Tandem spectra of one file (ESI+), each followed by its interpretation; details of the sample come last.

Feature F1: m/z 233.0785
95.0856 (6, C7H11+ (C4H3NaO4 lost)), 97.0649 (17, C6H9O+ (C5H5NaO3 lost)), 98.0682 (14), 99.0442 (7, C5H7O2+ (C6H7NaO2 lost)), 101.0599 (9, C5H9O2+ (C6H5NaO2 lost)), 115.0756 (6, C6H11O2+ (C5H3NaO2 lost)), 119.0855 (11, C9H11+ (C2H3NaO4 lost)), 123.0804 (7, C8H11O+ (C3H3NaO3 lost)), 145.1014 (8), 159.1168 (6), 173.0960 (7), 173.1324 (7), 187.1117 (8), 189.1026 (13), 191.1064 (7), 215.1059 (9), 215.1432 (6), 233.0780 (100, C11H14NaO4+ (precursor))
Result: Likely formula C11H14O4 ([M+Na]+, ion C11H14NaO4+). This scan alone may not settle the call. Estimated probability 0.73. It comes off at 5.9 min.

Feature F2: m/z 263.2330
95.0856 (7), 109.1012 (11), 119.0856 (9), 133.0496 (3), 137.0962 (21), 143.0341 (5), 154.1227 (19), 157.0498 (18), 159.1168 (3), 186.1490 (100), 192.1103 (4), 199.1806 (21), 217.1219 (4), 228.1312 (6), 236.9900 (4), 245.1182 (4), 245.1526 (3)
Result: Tentative formulas, best first: C13H31N2O3+ (50% of fragment height). It comes off at 5.9 min.

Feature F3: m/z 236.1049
95.0856 (6, C7H11+ (C3H8ClNO3 lost)), 99.0441 (13, C5H7O2+ (C5H12ClNO lost)), 105.0699 (4), 119.0856 (29, C9H11+ (CH8ClNO3 lost)), 123.0805 (38, C8H11O+ (C2H8ClNO2 lost)), 127.0755 (3), 137.0963 (4, C9H13O+ (CH6ClNO2 lost)), 143.0258 (3), 147.0805 (18), 155.1068 (7, C9H15O2+ (CH4ClNO lost)), 165.0912 (55), 183.1017 (100), 201.0677 (26, C10H14ClO2+ (H2O + NH3 lost)), 218.1171 (3), 219.0788 (23, C10H16ClO3+ (NH3 lost))
Result: Composition C10H19ClNO3+; not identified further. Estimated probability 0.97. It comes off at 6.0 min.

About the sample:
Source given for the study: environmental samples
Mass spectrometer: Q Exactive
Study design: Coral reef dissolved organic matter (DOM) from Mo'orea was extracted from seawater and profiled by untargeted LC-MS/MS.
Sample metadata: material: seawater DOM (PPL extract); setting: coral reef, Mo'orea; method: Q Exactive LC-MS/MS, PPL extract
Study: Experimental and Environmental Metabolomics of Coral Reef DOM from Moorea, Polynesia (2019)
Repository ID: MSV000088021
